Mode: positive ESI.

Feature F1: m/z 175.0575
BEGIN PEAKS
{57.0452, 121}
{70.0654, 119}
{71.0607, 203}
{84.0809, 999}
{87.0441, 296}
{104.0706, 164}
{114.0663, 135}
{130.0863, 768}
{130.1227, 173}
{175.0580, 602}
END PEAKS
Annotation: Fragments with one fitting formula: 114.0663 C4H8N3O+, 71.0607 C3H7N2+, 70.0654 C4H8N+, 57.0452 C2H5N2+. RT 0.3 min.

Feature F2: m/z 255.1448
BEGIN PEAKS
{96.0807, 48} C6H10N+
{114.0662, 61} C4H8N3O+
{123.0552, 34}
{124.9375, 33}
{136.0481, 334}
{142.0480, 47}
{142.0862, 999} C7H12NO2+
{142.9480, 267}
{143.0897, 33}
{177.0294, 36}
END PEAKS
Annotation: Tentative composition C11H19N4O3+. RT 0.3 min.

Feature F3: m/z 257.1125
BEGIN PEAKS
{85.0284, 96} C4H5O2+
{90.9766, 80}
{108.0443, 272} C6H6NO+
{114.0662, 210}
{125.0709, 570} C6H9N2O+
{128.1069, 84} C7H14NO+
{144.1019, 92} C7H14NO2+
{149.0233, 71} C8H5O3+
{240.0864, 433} C11H14NO5+ (loss of NH3)
{257.1134, 999} precursor
END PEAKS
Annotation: Likely formula C11H16N2O5 ([M+H]+, ion C11H17N2O5+). RT 0.4 min.
Possible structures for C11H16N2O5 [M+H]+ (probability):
- 1-(beta-Ribofuranosyl)-1,4-dihydronicotinamide, NC(=O)C1=CN(C2OC(CO)C(O)C2O)C=CC1: 45%
- other: 55%

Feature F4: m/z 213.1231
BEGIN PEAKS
{70.0654, 999} C4H8N+
{116.0705, 269} C5H10NO2+ (loss of C5H7NO)
{124.0868, 36}
{166.0975, 36}
{195.0765, 35}
{213.1232, 291} precursor
END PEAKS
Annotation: Likely Pro-Pro, O=C(O)C1CCCN1C(=O)C1CCCN1 or a close isomer (C10H16N2O3, [M+H]+). Likely class: Carboxylic acids and derivatives. RT 0.4 min.
Possible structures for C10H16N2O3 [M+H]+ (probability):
- Pro-Pro, O=C(O)C1CCCN1C(=O)C1CCCN1: 74%
- other: 26%

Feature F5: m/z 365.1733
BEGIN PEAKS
{60.0811, 104} C3H10N+
{83.0492, 127} C5H7O+
{85.0284, 999} C4H5O2+
{114.0661, 241}
{144.1016, 92} C7H14NO2+
{168.0631, 382}
{185.0807, 593} C9H13O4+
{203.0524, 181} C12H11OS+
{267.1306, 106}
{365.1742, 775} precursor
END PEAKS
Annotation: Tentative composition C15H29N2O6S+. This scan alone may not settle the call. RT 0.4 min.

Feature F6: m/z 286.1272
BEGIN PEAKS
{60.0812, 100} C3H10N+
{70.0654, 112} C4H8N+
{85.0284, 999} C4H5O2+
{114.0661, 204}
{120.9660, 118}
{125.0232, 473} C6H5O3+
{153.0407, 234}
{209.0444, 600} C10H9O5+ (loss of C3H11NO)
{227.0550, 265} C10H11O6+ (loss of C3H9N)
{286.1277, 477} precursor
END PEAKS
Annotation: Likely formula C13H19NO6 ([M+H]+, ion C13H20NO6+). RT 0.4 min.
Possible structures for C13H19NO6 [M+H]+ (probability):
- 5-hydroxymethyl-2-furoylcarnitine, C[N+](C)(C)CC(CC(=O)[O-])OC(=O)c1ccc(CO)o1: 51%
- C=C(C(=C)C(=O)OC(CC(=O)[O-])C[N+](C)(C)C)C(=O)O: 6%
- other: 43%

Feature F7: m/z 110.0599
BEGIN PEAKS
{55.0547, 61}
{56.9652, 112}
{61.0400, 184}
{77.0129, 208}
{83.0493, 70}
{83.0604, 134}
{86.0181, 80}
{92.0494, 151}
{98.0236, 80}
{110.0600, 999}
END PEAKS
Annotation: Likely formula C6H7NO ([M+H]+, ion C6H8NO+). RT 0.4 min.

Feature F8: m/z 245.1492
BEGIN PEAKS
{70.0653, 33}
{86.0600, 109} C4H8NO+
{86.0964, 552} C5H12N+
{116.0705, 58} C5H10NO2+
{132.0654, 999} C5H10NO3+
{158.0812, 37}
{227.1027, 32}
{245.1507, 77} precursor
END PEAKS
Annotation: Tentatively CC(C)CC(N)C(=O)N1CC(O)CC1C(=O)O or a related isomer (C11H20N2O4, [M+H]+). Likely class: Carboxylic acids and derivatives. RT 0.4 min.
Possible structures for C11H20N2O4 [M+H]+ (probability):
- CC(C)CC(N)C(=O)N1CC(O)CC1C(=O)O: 70%
- isoleucyl-hydroxyproline, CCC(C)C(N)C(=O)N1CC(O)CC1C(=O)O: 13%
- other: 17%

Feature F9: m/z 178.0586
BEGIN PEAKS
{62.9821, 111}
{102.0912, 64}
{110.0213, 69} C3H5NNaO2+ (loss of C3H4N2)
{118.9715, 98}
{120.9872, 57}
{133.0372, 211} C5H6N2NaO+ (loss of CH3NO)
{136.0481, 999} C4H7N3NaO+ (loss of C2H2O)
{137.0522, 98}
{161.0521, 77}
{178.0588, 829} precursor
END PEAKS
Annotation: [M+Na]+ of C6H9N3O2, probably histidine, NC(Cc1c[nH]cn1)C(=O)O. Likely class: Carboxylic acids and derivatives. RT 0.3 min.
Possible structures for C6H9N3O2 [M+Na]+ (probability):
- histidine, NC(Cc1c[nH]cn1)C(=O)O: 79%
- NC(Cc1cn2n1C2)C(=O)O: 3%
- other: 18%

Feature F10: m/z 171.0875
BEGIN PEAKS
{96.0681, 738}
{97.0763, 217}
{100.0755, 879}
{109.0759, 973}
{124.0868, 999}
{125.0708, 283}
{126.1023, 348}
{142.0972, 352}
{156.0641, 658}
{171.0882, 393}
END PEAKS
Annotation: Composition C6H11N4O2+; not identified further. RT 0.4 min.

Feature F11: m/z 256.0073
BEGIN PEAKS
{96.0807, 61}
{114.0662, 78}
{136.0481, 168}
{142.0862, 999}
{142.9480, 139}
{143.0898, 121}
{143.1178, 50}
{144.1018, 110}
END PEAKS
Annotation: No annotation. RT 0.3 min.

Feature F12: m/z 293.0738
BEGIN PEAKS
{76.0758, 143} C3H10NO+
{84.0808, 65} C5H10N+
{85.0284, 54} C4H5O2+
{114.0661, 91}
{130.0498, 44} C5H8NO3+
{161.0321, 999} C6H6N2NaO2+
{161.0707, 266} C9H9N2O+
{233.0913, 43}
{276.1429, 48}
{293.0737, 610} precursor
END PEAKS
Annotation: Tentative composition C11H14N2NaO6+. RT 0.4 min.

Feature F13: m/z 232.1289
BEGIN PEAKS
{70.0654, 130} C4H8N+
{72.0810, 147} C4H10N+
{84.0808, 952} C5H10N+
{118.0861, 117} C5H12NO2+
{126.0912, 122} C7H12NO+
{127.0864, 530} C6H11N2O+
{128.0705, 999} C6H10NO2+
{173.0920, 687} C7H13N2O3+ (loss of C2H5NO)
{187.1076, 121} C8H15N2O3+ (loss of CH3NO)
{215.1026, 335} C9H15N2O4+ (loss of NH3)
END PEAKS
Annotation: [M+H]+ of C9H17N3O4; best candidate, uncertain: N-acetylhomocitrulline, CC(=O)NC(CCCCNC(N)=O)C(=O)O. Likely class: Carboxylic acids and derivatives. RT 0.4 min.
Possible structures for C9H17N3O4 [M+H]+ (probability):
- N-acetylhomocitrulline, CC(=O)NC(CCCCNC(N)=O)C(=O)O: 57%
- 6-acetamido-2-(carbamoylamino)hexanoic acid, CC(=O)NCCCCC(NC(N)=O)C(=O)O: 4%
- other: 39%

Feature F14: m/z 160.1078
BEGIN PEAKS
{60.0811, 209} C3H10N+
{86.0600, 155} C4H8NO+ (loss of C2H6N2O)
{86.0964, 196} C5H12N+ (loss of CH2N2O2)
{98.0599, 704} C5H8NO+ (loss of CH6N2O)
{100.0755, 325} C5H10NO+ (loss of CH4N2O)
{101.0596, 492} C5H9O2+ (loss of CH5N3)
{114.1276, 153}
{124.0755, 117}
{142.0862, 999}
{160.1080, 808} precursor
END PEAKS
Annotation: Likely formula C6H13N3O2 ([M+H]+, ion C6H14N3O2+). RT 0.4 min.
Possible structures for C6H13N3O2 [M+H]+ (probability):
- delta-guanidinovaleric acid, N=C(N)NCCCCC(=O)O: 14%
- other: 86%

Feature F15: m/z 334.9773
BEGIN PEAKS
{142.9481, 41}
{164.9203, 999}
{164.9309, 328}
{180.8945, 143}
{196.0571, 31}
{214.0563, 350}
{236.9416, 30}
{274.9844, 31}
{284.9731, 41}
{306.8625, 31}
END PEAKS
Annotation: Likely inorganic or metal-containing ion. RT 0.2 min.

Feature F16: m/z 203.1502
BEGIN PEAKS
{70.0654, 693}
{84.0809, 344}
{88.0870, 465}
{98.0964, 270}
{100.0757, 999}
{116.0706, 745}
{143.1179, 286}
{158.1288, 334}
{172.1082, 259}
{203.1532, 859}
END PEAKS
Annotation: Losses from the precursor: CH5N to 172.1082, CH3NO to 158.1288. Formula candidates: C8H19N4O2+ 0.61. Top candidate: [M+H]+ of C8H18N4O2. Under C8H19N4O2+: main product ions: 172.1082 C7H14N3O2+, 158.1288 C7H16N3O+, 143.1179 C7H15N2O+, 116.0706 C5H10NO2+, 100.0757 C5H10NO+, 98.0964 C6H12N+, 88.0870 C3H10N3+, 84.0809 C5H10N+, 70.0654 C4H8N+. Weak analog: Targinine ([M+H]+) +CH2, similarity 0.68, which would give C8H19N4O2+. RT 0.3 min.

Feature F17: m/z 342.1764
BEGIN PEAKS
{70.0654, 729} C4H8N+
{114.0661, 51} C4H8N3O+
{132.0655, 258} C5H10NO3+
{229.1179, 999} C10H17N2O4+
{230.1215, 62}
END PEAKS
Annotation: Tentative composition C14H24N5O5+. RT 0.3 min.

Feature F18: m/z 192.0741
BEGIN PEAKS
{61.0400, 261}
{69.0337, 186} C4H5O+
{71.0494, 377} C4H7O+
{78.0373, 375}
{84.0444, 164} C4H6NO+
{86.0964, 255}
{115.0389, 999} C6H6NNa+•
{129.0181, 176}
{149.0223, 191}
{192.0742, 202} precursor
END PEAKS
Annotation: [M+Na]+ of C7H11N3O2; best candidate, uncertain: 1-Methyl-L-histidine, Cn1cnc(CC(N)C(=O)O)c1. Likely class: Carboxylic acids and derivatives. This scan alone may not settle the call. RT 0.4 min.
Possible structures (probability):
- 1-Methyl-L-histidine, Cn1cnc(CC(N)C(=O)O)c1 as [M+Na]+: 65%
- 3-methylhistidine, C[n+]1c[nH]cc1CC(N)C(=O)O as [M+Na]+: 6%
- other: 29%

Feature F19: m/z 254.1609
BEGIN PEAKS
{84.0808, 119} C5H10N+
{114.0661, 95} C4H8N3O+
{142.0862, 220} C7H12NO2+
{150.1024, 74} C8H12N3+
{166.0950, 129}
{167.1177, 77} C9H15N2O+ (loss of C2H5N3O)
{194.1287, 119} C10H16N3O+ (loss of CH4N2O)
{195.1126, 999} C10H15N2O2+ (loss of CH5N3)
{237.0845, 107}
{254.1595, 697} precursor
END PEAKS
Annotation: Tentative composition C11H20N5O2+. RT 0.4 min.
Possible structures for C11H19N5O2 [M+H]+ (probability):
- Verpacamide A, NC(N)=NCCCC1NC(=O)C2CCCN2C1=O: 38%
- other: 62%

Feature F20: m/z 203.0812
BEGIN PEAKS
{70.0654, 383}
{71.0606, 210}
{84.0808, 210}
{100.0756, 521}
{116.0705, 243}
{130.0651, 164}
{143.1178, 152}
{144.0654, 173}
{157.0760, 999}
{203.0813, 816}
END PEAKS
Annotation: Composition C11H11N2O2+; not identified further. RT 0.4 min.

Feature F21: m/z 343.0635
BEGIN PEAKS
{70.0654, 86}
{114.0661, 58}
{127.0865, 48}
{152.0317, 50}
{167.0314, 999} C6H8NaO4+
{170.0423, 69}
{199.0212, 108} C6H8NaO6+
{215.0161, 59} C6H8NaO7+
{229.1180, 70}
{343.0634, 319} precursor
END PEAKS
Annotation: Likely formula C12H16O10 ([M+Na]+, ion C12H16NaO10+). This scan alone may not settle the call. RT 0.4 min.

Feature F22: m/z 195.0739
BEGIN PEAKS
{58.0655, 39}
{59.0734, 38}
{76.0759, 999} C3H10NO+
{98.0212, 144} C2H5NNaO2+ (loss of C5H7NO)
{118.0862, 62} C5H12NO2+ (loss of C2NNaO)
{119.0897, 83}
{121.0396, 108} C6H5N2O+ (loss of CH7NaO2)
{136.0481, 124}
{158.0813, 34}
{195.0740, 229} precursor
END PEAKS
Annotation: Likely formula C7H12N2O3 ([M+Na]+, ion C7H12N2NaO3+). RT 0.3 min.

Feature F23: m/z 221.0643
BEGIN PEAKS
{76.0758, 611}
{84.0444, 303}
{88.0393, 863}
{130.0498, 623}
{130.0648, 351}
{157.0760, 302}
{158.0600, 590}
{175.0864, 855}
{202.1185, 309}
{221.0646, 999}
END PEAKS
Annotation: Composition C7H10N4NaO3+; not identified further. This ion alone may not settle the call. RT 0.4 min.

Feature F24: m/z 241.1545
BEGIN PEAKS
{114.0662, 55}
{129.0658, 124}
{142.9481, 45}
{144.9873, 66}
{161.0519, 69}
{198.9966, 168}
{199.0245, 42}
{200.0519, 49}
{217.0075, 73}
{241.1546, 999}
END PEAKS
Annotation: Tentative composition C12H21N2O3+. This spectrum alone may not be enough to confirm it. RT 0.3 min.

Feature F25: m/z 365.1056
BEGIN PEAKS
{114.0662, 46}
{136.0482, 569}
{138.0532, 37}
{142.9480, 46}
{154.0476, 80}
{185.0421, 265} C6H10NaO5+
{203.0526, 625} C6H12NaO6+
{251.0996, 204}
{252.1033, 49}
{365.1055, 999} precursor
END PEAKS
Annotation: Likely formula C12H22O11 ([M+Na]+, ion C12H22NaO11+). RT 0.3 min.

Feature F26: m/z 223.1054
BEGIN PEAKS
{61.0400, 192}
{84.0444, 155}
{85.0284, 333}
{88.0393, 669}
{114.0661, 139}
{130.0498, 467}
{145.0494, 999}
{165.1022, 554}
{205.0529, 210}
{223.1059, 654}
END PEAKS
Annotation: Fragments with one fitting formula: 130.0498 C5H8NO3+, 114.0661 C4H8N3O+, 88.0393 C3H6NO2+, 85.0284 C4H5O2+, 84.0444 C4H6NO+. RT 0.4 min.

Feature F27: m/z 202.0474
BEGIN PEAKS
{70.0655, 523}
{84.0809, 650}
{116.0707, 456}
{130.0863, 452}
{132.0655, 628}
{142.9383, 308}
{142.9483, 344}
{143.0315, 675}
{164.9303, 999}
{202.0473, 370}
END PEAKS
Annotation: Tentative composition C9H9NNaO3+. This ion alone may not settle the call. Much of the strong signal is not assigned to this ion. RT 0.2 min.

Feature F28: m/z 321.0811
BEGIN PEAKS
{84.0444, 99}
{85.0284, 188} C4H5O2+
{99.0439, 316} C5H7O2+
{114.0660, 143}
{127.0388, 220} C6H7O3+
{141.0181, 129} C6H5O4+
{145.0494, 999} C6H9O4+
{188.0540, 744}
{189.0575, 91}
{212.0551, 102}
END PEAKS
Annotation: Tentative composition C12H17O10+. RT 0.4 min.

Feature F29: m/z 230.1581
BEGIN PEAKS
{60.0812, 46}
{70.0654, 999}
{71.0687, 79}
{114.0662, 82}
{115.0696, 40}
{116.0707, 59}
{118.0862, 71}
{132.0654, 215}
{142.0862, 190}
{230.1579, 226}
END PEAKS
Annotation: Composition C11H21N2O3+; not identified further. The selected precursor is its M+1 isotope peak. RT 0.3 min.

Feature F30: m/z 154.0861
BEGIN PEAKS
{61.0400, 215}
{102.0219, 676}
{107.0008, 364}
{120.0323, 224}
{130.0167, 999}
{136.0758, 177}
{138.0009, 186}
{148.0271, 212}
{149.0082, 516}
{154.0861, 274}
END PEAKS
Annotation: Composition C8H12NO2+; not identified further. This scan alone may not settle the call. Much of the strong signal is not assigned to this ion. RT 0.2 min.

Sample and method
Source: Homo sapiens
Mass spectrometer: Q Exactive
Method: C18 RP-UHPLC, positive mode, Q Exactive
Material: urine
Clinical group: no diabetes, overweight
Title: IIN - Seed Urine Data
Accession: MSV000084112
